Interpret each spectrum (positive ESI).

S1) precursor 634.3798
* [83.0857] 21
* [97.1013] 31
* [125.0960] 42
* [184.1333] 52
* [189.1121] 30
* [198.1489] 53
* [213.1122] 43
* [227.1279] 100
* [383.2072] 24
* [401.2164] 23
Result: Main product ions: 227.1279 C12H19O4+, 198.1489 C11H20NO2+. Best ion formula, uncertain: C31H56NO12+. Confidence 0.82. tR 4.5 min.

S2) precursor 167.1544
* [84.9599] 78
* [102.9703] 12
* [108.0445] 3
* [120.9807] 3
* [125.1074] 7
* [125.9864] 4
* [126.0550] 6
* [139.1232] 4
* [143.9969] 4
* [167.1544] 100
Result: Best ion formula, uncertain: C10H19N2+. The call may need more than this one scan. tR 4.5 min.

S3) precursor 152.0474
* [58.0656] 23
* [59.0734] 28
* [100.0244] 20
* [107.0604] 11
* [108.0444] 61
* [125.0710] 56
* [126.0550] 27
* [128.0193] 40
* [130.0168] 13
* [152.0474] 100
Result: Low-mass fragments fit 108.0444 C6H6NO+, 58.0656 C3H8N+. Formula: undetermined. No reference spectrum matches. tR 4.5 min.

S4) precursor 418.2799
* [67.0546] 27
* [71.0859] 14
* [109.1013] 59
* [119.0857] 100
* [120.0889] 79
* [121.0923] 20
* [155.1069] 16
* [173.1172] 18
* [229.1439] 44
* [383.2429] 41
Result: Mass differences fit H2O + NH3 to 383.2429. Best ion formula, uncertain: C21H40NO7+. tR 4.6 min.

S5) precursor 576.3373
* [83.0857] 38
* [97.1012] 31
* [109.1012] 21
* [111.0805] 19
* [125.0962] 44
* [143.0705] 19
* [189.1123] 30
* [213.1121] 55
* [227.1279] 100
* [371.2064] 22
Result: Low-mass fragments fit 143.0705 C7H11O3+, 125.0962 C8H13O+, 109.1012 C8H13+, 97.1012 C7H13+, 83.0857 C6H11+. Ranked ion formulas (unconfirmed): C28H50NO11+ (score 0.69, explains 100%). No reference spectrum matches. tR 4.6 min.

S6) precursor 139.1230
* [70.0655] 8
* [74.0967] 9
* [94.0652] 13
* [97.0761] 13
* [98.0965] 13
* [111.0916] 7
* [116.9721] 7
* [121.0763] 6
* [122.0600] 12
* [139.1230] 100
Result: Mass differences fit C2H4 to 111.0916, C3H6 to 97.0761, C2H7N to 94.0652. Fragment formulas: 97.0761 C5H9N2+, 94.0652 C6H8N+. Best ion formula, uncertain: C8H15N2+. Confidence 0.88. tR 4.6 min.

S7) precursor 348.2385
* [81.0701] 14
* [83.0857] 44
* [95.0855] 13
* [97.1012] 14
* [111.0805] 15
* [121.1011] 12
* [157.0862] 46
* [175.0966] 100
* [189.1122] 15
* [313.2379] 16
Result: Best ion formula, uncertain: C17H34NO6+. Confidence 0.58. tR 4.8 min.

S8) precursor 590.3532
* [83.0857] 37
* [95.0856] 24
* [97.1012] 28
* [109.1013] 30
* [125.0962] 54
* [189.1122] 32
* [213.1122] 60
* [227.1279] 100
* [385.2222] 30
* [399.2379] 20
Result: Low-mass fragments fit 125.0962 C8H13O+, 109.1013 C8H13+, 97.1012 C7H13+, 95.0856 C7H11+, 83.0857 C6H11+. Ranked ion formulas (unconfirmed): C29H52NO11+ (score 0.79, explains 97%). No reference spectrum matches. tR 4.8 min.

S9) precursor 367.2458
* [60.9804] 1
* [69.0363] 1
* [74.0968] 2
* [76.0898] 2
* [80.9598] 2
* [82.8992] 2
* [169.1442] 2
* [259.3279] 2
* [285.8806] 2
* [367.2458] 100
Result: Best ion formula, uncertain: C19H36NaO5+. This ion alone may not settle the call. tR 4.8 min.

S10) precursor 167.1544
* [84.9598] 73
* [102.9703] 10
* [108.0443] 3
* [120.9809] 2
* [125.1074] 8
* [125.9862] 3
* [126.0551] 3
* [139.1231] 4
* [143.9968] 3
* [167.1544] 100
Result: Mass differences fit C3H6 to 125.1074. Best ion formula, uncertain: C10H19N2+. The call may need more than this one scan. tR 4.9 min.

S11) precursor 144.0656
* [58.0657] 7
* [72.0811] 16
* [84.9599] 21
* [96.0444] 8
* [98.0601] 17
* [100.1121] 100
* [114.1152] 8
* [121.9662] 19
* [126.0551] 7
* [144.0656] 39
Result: Mass differences fit CH2O2 to 98.0601. Ion formula C6H10NO3+; adduct and structure open. This ion alone may not settle the call. Some main peaks are unassigned, so the spectrum may be mixed. tR 4.9 min.

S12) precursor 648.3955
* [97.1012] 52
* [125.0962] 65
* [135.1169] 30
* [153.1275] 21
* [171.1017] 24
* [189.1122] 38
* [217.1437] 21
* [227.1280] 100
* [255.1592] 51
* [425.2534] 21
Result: Best ion formula, uncertain: C32H58NO12+. tR 4.9 min.

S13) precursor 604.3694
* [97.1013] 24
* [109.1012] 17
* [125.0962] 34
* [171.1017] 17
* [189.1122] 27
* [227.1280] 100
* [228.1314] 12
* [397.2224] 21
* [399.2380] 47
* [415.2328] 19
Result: Assigned ions: 399.2380 C21H35O7+, 227.1280 C12H19O4+, 125.0962 C8H13O+. Best ion formula, uncertain: C30H54NO11+. tR 4.9 min.

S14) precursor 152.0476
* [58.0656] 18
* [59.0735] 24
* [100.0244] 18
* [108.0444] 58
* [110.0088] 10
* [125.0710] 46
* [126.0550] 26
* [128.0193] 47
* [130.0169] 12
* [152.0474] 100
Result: Low-mass fragments fit 58.0656 C3H8N+. Formula: undetermined. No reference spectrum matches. tR 5.0 min.

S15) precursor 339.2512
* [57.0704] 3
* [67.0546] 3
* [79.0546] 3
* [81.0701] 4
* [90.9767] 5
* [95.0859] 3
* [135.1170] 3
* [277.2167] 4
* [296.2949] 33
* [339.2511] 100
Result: Best ion formula, uncertain: C18H36NaO4+. This ion alone may not settle the call. tR 5.0 min.

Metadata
Sample origin: Homo sapiens
Instrument: Q Exactive
Material: human milk
